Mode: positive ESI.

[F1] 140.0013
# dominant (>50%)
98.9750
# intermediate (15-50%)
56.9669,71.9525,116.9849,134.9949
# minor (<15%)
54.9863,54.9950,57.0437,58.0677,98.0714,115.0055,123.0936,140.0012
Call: Reads as inorganic or metal-containing ion. tR 3.4 min.

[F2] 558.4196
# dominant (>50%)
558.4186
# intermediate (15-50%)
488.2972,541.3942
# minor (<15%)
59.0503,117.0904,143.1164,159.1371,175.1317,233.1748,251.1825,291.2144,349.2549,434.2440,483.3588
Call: [M+NH4]+ of C27H56O10; best candidate, uncertain: PPG (9), CC(O)COC(C)COC(C)COC(C)COC(C)COC(C)COC(C)COC(C)COC(C)CO. tR 0.6 min.
Assigned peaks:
- 117.0904 = C6H13O2+
- 175.1317 = C9H19O3+
- 233.1748 = C12H25O4+
- 291.2144 = C15H31O5+
- 541.3942 = C27H57O10+
- 558.4186 = precursor
Chance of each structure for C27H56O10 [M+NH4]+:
- PPG (9), CC(O)COC(C)COC(C)COC(C)COC(C)COC(C)COC(C)COC(C)COC(C)CO 65%
- other 35%

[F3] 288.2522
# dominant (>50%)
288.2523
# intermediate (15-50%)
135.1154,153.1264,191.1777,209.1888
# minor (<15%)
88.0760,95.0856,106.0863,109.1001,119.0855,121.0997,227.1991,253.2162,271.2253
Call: Composition C16H34NO3+; not identified further. tR 1.0 min.
Assigned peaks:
- 95.0856 = C7H11+
- 109.1001 = C8H13+
- 119.0855 = C9H11+
- 153.1264 = C10H17O+
- 209.1888 = C14H25O+
- 227.1991 = C14H27O2+
- 253.2162 = C16H29O2+
- 271.2253 = C16H31O3+
- 288.2523 = precursor

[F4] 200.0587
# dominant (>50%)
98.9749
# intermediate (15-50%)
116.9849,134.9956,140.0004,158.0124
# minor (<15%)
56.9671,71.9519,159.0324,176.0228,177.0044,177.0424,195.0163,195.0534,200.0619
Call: Probably not a sample metabolite as such: calcium adduct ion, CaC7H14NO3+. tR 1.2 min.

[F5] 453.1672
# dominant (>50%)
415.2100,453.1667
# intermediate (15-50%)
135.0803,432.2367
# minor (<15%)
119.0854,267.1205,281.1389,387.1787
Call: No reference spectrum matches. No formula scored well. Small ions: 135.0803 C9H11O+, 119.0854 C9H11+. tR 0.7 min.

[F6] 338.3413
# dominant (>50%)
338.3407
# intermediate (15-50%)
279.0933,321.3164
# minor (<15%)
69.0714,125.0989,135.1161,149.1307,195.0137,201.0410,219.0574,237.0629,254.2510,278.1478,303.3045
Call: Tentative composition C22H44NO+. tR 4.8 min.

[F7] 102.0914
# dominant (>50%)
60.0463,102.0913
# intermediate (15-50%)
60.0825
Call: Tentative composition C5H12NO+. tR 1.7 min.

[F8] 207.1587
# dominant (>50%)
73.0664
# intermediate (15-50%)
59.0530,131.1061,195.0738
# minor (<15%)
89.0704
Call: Composition C10H23O4+; not identified further. Much of the strong signal is not assigned to this ion. tR 0.5 min.

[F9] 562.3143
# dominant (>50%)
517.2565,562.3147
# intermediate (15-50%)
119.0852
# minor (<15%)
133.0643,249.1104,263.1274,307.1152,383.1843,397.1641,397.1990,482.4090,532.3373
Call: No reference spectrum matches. Ranked ion formulas (unconfirmed): C34H44NO6+ 0.10. Precursor loses C2H7N to 517.2565. Small ions: 119.0852 C9H11+. tR 1.9 min.

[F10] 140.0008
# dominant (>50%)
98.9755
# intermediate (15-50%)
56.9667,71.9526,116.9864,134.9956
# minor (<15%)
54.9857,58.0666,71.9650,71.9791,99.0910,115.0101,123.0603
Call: Reads as inorganic or metal-containing ion. tR 2.4 min.

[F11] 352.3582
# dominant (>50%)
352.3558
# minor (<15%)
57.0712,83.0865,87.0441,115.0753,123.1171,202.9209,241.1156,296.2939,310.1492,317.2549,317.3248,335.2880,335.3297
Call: Tentative composition C23H46NO+. tR 5.0 min.

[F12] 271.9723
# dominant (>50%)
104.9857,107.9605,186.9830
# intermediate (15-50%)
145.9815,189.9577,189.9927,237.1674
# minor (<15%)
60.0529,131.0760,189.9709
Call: Reads as inorganic or metal-containing ion. tR 0.4 min.

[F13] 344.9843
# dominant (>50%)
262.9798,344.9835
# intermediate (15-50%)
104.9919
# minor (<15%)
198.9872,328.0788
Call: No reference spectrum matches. Ranked ion formulas (unconfirmed): C11H9N2O7S2+ 0.58. The first would be C11H8N2O7S2 as [M+H]+. tR 0.4 min.

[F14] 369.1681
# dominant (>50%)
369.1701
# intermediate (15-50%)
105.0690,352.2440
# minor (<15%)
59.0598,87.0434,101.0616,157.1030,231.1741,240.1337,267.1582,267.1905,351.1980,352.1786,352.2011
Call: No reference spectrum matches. No formula scored well. Small ions: 105.0690 C8H9+, 87.0434 C4H7O2+, 59.0598 C2H7N2+. tR 0.6 min.

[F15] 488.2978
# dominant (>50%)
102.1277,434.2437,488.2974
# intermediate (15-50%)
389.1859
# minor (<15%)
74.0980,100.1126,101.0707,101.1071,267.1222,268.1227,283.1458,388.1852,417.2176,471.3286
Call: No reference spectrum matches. No formula scored well. Small ions: 102.1277 C6H16N+, 101.1071 C5H13N2+. tR 0.6 min.

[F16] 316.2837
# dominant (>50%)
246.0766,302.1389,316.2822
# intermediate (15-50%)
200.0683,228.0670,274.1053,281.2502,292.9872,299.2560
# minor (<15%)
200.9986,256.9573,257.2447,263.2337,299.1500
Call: Tentative composition C18H38NO3+. Much of the strong signal is not assigned to this ion. tR 0.9 min.

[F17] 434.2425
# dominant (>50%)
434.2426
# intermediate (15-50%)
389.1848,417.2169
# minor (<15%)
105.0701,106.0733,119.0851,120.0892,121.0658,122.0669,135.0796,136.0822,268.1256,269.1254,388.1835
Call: Tentative composition C26H32N3O3+. tR 0.6 min.
Assigned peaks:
- 105.0701 = C8H9+
- 119.0851 = C9H11+
- 135.0796 = C9H11O+
- 389.1848 = C24H25N2O3+
- 417.2169 = C26H29N2O3+
- 434.2426 = precursor

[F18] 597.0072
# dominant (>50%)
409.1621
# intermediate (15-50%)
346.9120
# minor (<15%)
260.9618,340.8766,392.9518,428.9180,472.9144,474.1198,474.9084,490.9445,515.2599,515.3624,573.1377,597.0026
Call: Reads as inorganic or metal-containing ion. This scan alone may not settle the call. tR 0.5 min.

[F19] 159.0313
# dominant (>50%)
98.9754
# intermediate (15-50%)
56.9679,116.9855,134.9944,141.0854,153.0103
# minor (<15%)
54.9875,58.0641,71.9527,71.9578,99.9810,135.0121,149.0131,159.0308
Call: Reads as inorganic or metal-containing ion. tR 1.0 min.

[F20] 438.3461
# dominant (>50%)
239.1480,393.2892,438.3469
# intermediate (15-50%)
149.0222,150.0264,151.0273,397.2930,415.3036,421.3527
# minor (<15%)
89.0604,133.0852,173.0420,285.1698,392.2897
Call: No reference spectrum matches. No formula scored well. Precursor loses C2H7N to 393.2892. Small ions: 89.0604 C4H9O2+. tR 3.9 min.

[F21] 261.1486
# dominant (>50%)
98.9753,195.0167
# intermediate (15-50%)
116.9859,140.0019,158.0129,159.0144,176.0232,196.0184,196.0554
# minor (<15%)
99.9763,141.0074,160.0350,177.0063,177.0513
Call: Tentative composition C16H21O3+. Another ion of the same compound would help confirm this. Much of the strong signal is not assigned to this ion. tR 5.2 min.

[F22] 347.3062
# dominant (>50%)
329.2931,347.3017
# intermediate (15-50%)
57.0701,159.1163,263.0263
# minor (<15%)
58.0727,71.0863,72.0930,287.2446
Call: Tentative composition C20H41O4+. The selected precursor is its M+2 isotope peak. tR 3.2 min.

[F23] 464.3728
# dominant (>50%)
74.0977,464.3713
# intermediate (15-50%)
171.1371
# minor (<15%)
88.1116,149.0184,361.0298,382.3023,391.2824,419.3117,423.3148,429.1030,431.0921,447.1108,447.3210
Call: Tentative composition C28H50NO4+. tR 3.8 min.

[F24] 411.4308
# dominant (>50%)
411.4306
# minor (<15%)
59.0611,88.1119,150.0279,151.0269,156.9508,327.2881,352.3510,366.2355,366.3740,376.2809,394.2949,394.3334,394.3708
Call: Tentative composition C26H55N2O+. tR 5.5 min.

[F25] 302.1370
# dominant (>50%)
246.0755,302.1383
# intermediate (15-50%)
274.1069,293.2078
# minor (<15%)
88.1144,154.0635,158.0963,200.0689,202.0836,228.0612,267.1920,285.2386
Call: Likely formula C17H19NO4 ([M+H]+, ion C17H20NO4+). tR 0.9 min.
Assigned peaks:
- 200.0689 = C12H10NO2+
- 246.0755 = C13H12NO4+
- 274.1069 = C15H16NO4+
- 302.1383 = precursor

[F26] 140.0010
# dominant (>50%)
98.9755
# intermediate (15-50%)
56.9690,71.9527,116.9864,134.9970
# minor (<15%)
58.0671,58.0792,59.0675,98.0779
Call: Reads as inorganic or metal-containing ion. tR 1.1 min.

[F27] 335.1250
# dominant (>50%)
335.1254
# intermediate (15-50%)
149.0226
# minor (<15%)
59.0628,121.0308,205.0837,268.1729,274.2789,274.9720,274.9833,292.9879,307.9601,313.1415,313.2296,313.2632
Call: Composition C19H20NaO4+; not identified further. Another ion of the same compound would help confirm this. tR 1.1 min.

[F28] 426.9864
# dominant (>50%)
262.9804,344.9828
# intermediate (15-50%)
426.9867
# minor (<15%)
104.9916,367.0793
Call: Reads as inorganic or metal-containing ion. tR 0.4 min.

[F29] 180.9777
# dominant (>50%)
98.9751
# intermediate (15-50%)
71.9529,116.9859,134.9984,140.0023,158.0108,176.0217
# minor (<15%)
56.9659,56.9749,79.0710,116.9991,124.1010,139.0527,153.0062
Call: Probably not a sample metabolite as such: calcium adduct ion, CaC4H6O4Na+. tR 1.0 min.

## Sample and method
This injection: run type: standard; material: lipid standards
Project: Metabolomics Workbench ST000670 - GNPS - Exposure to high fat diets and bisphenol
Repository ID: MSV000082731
